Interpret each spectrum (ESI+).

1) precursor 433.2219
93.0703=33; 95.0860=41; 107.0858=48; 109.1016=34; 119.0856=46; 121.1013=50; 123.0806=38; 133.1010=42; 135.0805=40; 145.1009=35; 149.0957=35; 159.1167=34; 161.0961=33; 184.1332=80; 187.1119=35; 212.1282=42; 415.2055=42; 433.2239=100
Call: Likely formula C24H32O7 ([M+H]+, ion C24H33O7+). It comes off at 8.8 min.
Assigned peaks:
433.2239: precursor
187.1119: C13H15O+
119.0856: C9H11+
109.1016: C8H13+
107.0858: C8H11+
95.0860: C7H11+
93.0703: C7H9+

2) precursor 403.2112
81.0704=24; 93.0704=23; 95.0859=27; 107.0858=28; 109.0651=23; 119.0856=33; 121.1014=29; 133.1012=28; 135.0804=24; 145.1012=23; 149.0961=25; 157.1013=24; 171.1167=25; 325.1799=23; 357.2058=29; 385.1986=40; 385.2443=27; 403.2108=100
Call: The ion is C23H31O6+. It comes off at 8.8 min.
Assigned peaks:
403.2108: precursor
357.2058: C22H29O4+ loss of CH2O2
325.1799: C21H25O3+ loss of C2H6O3
171.1167: C13H15+
119.0856: C9H11+
109.0651: C7H9O+
107.0858: C8H11+
95.0859: C7H11+
93.0704: C7H9+
81.0704: C6H9+

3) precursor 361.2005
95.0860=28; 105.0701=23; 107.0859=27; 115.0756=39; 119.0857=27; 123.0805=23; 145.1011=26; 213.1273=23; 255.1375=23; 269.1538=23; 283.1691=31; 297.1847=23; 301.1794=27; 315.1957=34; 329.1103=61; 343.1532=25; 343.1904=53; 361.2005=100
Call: The ion is C21H29O5+. It comes off at 8.8 min.
Assigned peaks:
361.2005: precursor
343.1904: C21H27O4+ loss of H2O
315.1957: C20H27O3+ loss of CH2O2
301.1794: C19H25O3+ loss of C2H4O2
297.1847: C20H25O2+ loss of CH2O2 + H2O
283.1691: C19H23O2+ loss of C2H6O3
269.1538: C18H21O2+ loss of C3H8O3
255.1375: C17H19O2+ loss of C4H10O3
213.1273: C15H17O+ loss of C6H12O4
119.0857: C9H11+
115.0756: C6H11O2+
107.0859: C8H11+
105.0701: C8H9+
95.0860: C7H11+

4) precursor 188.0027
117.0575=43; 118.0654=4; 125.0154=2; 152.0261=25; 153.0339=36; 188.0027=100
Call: The ion is C8H8Cl2N+. It comes off at 8.9 min.
Assigned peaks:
188.0027: precursor
153.0339: C8H8ClN+•
152.0261: C8H7ClN+ loss of HCl
125.0154: C7H6Cl+ loss of CH2ClN
118.0654: C8H8N+ loss of Cl2

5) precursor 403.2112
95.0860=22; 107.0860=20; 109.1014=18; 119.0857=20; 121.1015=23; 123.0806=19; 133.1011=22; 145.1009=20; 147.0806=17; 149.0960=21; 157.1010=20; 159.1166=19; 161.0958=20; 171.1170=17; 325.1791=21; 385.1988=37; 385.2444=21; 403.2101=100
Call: The ion is C23H31O6+. It comes off at 9.0 min.
Assigned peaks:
403.2101: precursor
171.1170: C13H15+
147.0806: C10H11O+
119.0857: C9H11+
109.1014: C8H13+
107.0860: C8H11+
95.0860: C7H11+

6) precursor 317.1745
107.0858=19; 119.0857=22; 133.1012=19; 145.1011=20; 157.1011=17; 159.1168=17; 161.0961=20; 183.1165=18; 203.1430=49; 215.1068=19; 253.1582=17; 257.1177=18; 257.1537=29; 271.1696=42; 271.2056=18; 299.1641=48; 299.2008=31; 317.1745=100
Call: The ion is C19H25O4+. This scan alone may not settle the call. It comes off at 9.0 min.
Assigned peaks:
317.1745: precursor
299.1641: C19H23O3+ loss of H2O
271.1696: C18H23O2+ loss of CH2O2
257.1537: C17H21O2+ loss of C2H4O2
257.1177: C16H17O3+ loss of C3H8O
253.1582: C18H21O+ loss of CH2O2 + H2O
215.1068: C14H15O2+ loss of C5H10O2
203.1430: C14H19O+ loss of C5H6O3
183.1165: C14H15+ loss of C5H10O4
119.0857: C9H11+ loss of C10H14O4
107.0858: C8H11+

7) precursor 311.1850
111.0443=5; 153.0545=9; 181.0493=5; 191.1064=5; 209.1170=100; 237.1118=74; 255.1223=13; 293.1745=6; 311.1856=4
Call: Likely formula C17H26O5 ([M+H]+, ion C17H27O5+). It comes off at 9.1 min.
Assigned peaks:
311.1856: precursor
293.1745: C17H25O4+ loss of H2O
255.1223: C13H19O5+ loss of C4H8
237.1118: C13H17O4+ loss of C4H10O
209.1170: C12H17O3+ loss of C5H10O2
191.1064: C12H15O2+ loss of C5H12O3
181.0493: C9H9O4+ loss of C8H18O
153.0545: C8H9O3+ loss of C9H18O2
111.0443: C6H7O2+

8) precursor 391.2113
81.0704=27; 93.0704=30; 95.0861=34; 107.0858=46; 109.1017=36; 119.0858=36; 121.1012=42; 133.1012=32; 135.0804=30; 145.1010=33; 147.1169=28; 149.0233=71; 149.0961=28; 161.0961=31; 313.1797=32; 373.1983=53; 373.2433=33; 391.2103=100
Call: Likely formula C22H30O6 ([M+H]+, ion C22H31O6+). It comes off at 9.1 min.
Chance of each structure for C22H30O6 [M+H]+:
Neoquassin, COC1=CC(C)C2CC3OC(O)CC4C(C)=C(OC)C(=O)C(C2(C)C1=O)C34C 36%
Picrasin D, COC1=CC(C)C2CC3OC(=O)CC4C(C)C5OCOC5C(C2(C)C1=O)C34C 7%
C=C1C(=O)C23CC1CCC2C12C(O)OC(OCC)C1C(C)(C)CCC2OC3=O 4%
not listed 53%
Assigned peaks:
391.2103: precursor
313.1797: C20H25O3+ loss of C2H6O3
149.0233: C8H5O3+
147.1169: C11H15+
119.0858: C9H11+
109.1017: C8H13+
107.0858: C8H11+
95.0861: C7H11+
93.0704: C7H9+
81.0704: C6H9+

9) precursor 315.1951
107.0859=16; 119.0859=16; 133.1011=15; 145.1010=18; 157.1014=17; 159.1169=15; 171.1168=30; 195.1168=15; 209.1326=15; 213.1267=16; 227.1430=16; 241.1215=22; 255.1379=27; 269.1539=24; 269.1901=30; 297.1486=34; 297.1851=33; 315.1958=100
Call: The ion is C20H27O3+. It comes off at 9.1 min.
Assigned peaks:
315.1958: precursor
297.1851: C20H25O2+ loss of H2O
269.1901: C19H25O+ loss of CH2O2
269.1539: C18H21O2+ loss of C2H6O
255.1379: C17H19O2+ loss of C3H8O
241.1215: C16H17O2+ loss of C4H10O
227.1430: C16H19O+ loss of C4H8O2
213.1267: C15H17O+ loss of C5H10O2
209.1326: C16H17+ loss of C4H10O3
195.1168: C15H15+ loss of C5H12O3
171.1168: C13H15+ loss of C7H12O3
119.0859: C9H11+ loss of C11H16O3
107.0859: C8H11+

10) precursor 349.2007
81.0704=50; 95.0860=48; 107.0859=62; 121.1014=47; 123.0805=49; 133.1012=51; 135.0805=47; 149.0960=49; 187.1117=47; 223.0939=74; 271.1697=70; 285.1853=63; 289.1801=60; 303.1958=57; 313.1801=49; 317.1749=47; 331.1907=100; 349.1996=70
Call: Likely formula C20H28O5 ([M+H]+, ion C20H29O5+). It comes off at 9.3 min.
Assigned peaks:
349.1996: precursor
331.1907: C20H27O4+ loss of H2O
317.1749: C19H25O4+ loss of CH4O
313.1801: C20H25O3+ loss of 2 H2O
303.1958: C19H27O3+ loss of CH2O2
289.1801: C18H25O3+ loss of C2H4O2
285.1853: C19H25O2+ loss of CH2O2 + H2O
271.1697: C18H23O2+ loss of C2H6O3
187.1117: C13H15O+ loss of C7H14O4
107.0859: C8H11+
95.0860: C7H11+
81.0704: C6H9+

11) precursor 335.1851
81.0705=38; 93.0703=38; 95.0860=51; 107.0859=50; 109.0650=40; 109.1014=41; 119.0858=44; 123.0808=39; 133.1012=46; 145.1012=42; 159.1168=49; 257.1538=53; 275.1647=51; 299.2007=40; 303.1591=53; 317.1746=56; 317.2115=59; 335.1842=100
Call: The ion is C19H27O5+. It comes off at 9.3 min.
Assigned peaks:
335.1842: precursor
317.1746: C19H25O4+ loss of H2O
303.1591: C18H23O4+ loss of CH4O
275.1647: C17H23O3+ loss of C2H4O2
257.1538: C17H21O2+ loss of C2H6O3
119.0858: C9H11+
109.1014: C8H13+
109.0650: C7H9O+
107.0859: C8H11+
95.0860: C7H11+
93.0703: C7H9+
81.0705: C6H9+

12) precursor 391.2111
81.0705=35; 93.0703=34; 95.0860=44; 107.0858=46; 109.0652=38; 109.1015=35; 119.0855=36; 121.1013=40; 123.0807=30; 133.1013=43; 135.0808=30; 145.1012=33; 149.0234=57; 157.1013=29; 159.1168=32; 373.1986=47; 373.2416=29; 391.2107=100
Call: Likely formula C22H30O6 ([M+H]+, ion C22H31O6+). It comes off at 9.5 min.
Chance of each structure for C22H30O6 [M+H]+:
Neoquassin, COC1=CC(C)C2CC3OC(O)CC4C(C)=C(OC)C(=O)C(C2(C)C1=O)C34C 39%
not listed 61%
Assigned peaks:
391.2107: precursor
149.0234: C8H5O3+
119.0855: C9H11+
109.1015: C8H13+
109.0652: C7H9O+
107.0858: C8H11+
95.0860: C7H11+
93.0703: C7H9+
81.0705: C6H9+

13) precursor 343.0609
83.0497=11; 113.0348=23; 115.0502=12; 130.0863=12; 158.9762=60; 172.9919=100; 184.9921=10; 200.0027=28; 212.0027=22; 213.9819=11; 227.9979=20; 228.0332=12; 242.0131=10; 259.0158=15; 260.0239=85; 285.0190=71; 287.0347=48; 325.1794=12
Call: By mass alone: 130.0863 C6H12NO2+, 115.0502 C4H7N2O2+, 113.0348 C4H5N2O2+. Tentative formulas, best first: C15H17Cl2N2O3+ (90% of fragment height). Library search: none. It comes off at 9.6 min.

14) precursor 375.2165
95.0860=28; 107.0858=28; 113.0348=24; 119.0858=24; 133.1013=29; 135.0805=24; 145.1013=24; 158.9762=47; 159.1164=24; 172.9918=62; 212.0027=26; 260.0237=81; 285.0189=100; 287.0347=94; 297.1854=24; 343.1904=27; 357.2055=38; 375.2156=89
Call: Likely formula C22H30O5 ([M+H]+, ion C22H31O5+). It comes off at 9.7 min.
Assigned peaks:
375.2156: precursor
357.2055: C22H29O4+ loss of H2O
343.1904: C21H27O4+ loss of CH4O
297.1854: C20H25O2+ loss of C2H6O3
119.0858: C9H11+
107.0858: C8H11+
95.0860: C7H11+

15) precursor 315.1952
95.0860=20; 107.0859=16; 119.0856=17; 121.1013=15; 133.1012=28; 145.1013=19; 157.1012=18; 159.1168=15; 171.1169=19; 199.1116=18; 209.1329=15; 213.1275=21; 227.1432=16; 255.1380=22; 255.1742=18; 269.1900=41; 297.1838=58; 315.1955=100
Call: The ion is C20H27O3+. It comes off at 9.9 min.
Assigned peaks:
315.1955: precursor
269.1900: C19H25O+ loss of CH2O2
255.1742: C18H23O+ loss of C2H4O2
255.1380: C17H19O2+ loss of C3H8O
227.1432: C16H19O+ loss of C4H8O2
213.1275: C15H17O+ loss of C5H10O2
209.1329: C16H17+ loss of C4H10O3
199.1116: C14H15O+ loss of C6H12O2
171.1169: C13H15+ loss of C7H12O3
119.0856: C9H11+ loss of C11H16O3
107.0859: C8H11+
95.0860: C7H11+

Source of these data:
Source given for the study: environmental samples
MS platform: Q Exactive
Preparation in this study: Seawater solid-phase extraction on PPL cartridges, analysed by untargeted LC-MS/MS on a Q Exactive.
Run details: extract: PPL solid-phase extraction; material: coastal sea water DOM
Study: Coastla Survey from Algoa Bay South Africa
